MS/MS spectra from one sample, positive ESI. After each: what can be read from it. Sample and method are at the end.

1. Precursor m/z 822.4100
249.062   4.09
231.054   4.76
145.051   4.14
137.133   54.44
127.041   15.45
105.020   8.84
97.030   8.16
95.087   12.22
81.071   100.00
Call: C38H64NO18+; most likely C38H60O18 as [M+NH4]+. No structure assigned. Confidence 0.86. RT = 3.6 min.
Assigned peaks: 249.062 C9H13O8+ | 145.051 C6H9O4+ | 137.133 C10H17+ | 81.071 C6H9+

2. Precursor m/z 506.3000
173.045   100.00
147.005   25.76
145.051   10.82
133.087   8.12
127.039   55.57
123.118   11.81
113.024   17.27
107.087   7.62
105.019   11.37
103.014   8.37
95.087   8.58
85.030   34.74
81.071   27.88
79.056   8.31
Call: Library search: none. Formula: undetermined. Small ions: 133.087 C6H13O3+, 123.118 C9H15+, 113.024 C5H5O3+, 107.087 C8H11+, 95.087 C7H11+. RT = 3.7 min

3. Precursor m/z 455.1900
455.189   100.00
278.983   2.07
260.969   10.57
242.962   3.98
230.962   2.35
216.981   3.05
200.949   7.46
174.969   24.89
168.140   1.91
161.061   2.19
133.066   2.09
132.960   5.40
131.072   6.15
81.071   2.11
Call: Composition C20H32NaO10+; not identified further. This ion alone may not settle the call. RT = 3.7 min

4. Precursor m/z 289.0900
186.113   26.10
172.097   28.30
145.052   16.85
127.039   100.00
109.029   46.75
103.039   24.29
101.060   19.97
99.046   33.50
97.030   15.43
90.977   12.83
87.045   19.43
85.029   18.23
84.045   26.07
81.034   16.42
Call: Tentative composition C12H17O8+. Confidence 0.79. RT = 3.7 min.
Assigned peaks: 127.039 C6H7O3+ | 109.029 C6H5O2+ | 103.039 C4H7O3+ | 101.060 C5H9O2+ | 87.045 C4H7O2+ | 85.029 C4H5O2+ | 81.034 C5H5O+

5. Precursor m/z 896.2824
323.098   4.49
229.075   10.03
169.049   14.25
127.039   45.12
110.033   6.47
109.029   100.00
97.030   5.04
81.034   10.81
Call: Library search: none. Formula: undetermined. Small ions: 109.029 C6H5O2+, 81.034 C5H5O+. RT = 3.7 min

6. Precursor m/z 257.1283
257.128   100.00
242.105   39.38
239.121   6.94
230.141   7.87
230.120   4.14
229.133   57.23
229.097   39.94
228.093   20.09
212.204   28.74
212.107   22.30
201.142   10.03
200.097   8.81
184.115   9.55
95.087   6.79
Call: Composition C15H17N2O2+; not identified further. A better scan would help confirm this. Confidence 0.97. RT = 3.7 min.
Assigned peaks: 257.128 C15H17N2O2+ precursor | 242.105 C14H14N2O2+• | 229.133 C14H17N2O+ loss of CO | 229.097 C13H13N2O2+ loss of C2H4 | 212.107 C14H14NO+ loss of CH3NO | 95.087 C7H11+

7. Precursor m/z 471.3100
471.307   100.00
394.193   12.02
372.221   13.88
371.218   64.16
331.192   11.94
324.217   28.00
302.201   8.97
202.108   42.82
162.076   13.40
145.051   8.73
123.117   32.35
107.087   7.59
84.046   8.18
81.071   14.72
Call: Tentative composition C24H43N2O7+. Confidence 0.78. RT = 3.7 min.
Assigned peaks: 471.307 C24H43N2O7+ precursor | 371.218 C18H31N2O6+ | 324.217 C18H30NO4+ | 202.108 C9H16NO4+ | 162.076 C6H12NO4+ | 123.117 C9H15+ | 107.087 C8H11+ | 81.071 C6H9+

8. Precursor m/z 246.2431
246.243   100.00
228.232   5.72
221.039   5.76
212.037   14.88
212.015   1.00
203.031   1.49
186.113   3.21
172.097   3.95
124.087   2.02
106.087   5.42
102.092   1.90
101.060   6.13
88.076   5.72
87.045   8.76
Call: Composition C14H32NO2+; not identified further. Likely class: Fatty Acyls. Confidence 0.97. RT = 3.7 min.
Assigned peaks: 246.243 C14H32NO2+ precursor | 228.232 C14H30NO+ loss of H2O | 101.060 C5H9O2+ | 87.045 C4H7O2+

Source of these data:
Species: Zea mays
Mass spectrometer: Q-Exactive
This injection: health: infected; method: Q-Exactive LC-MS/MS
Data set: 3D-Maize I
MassIVE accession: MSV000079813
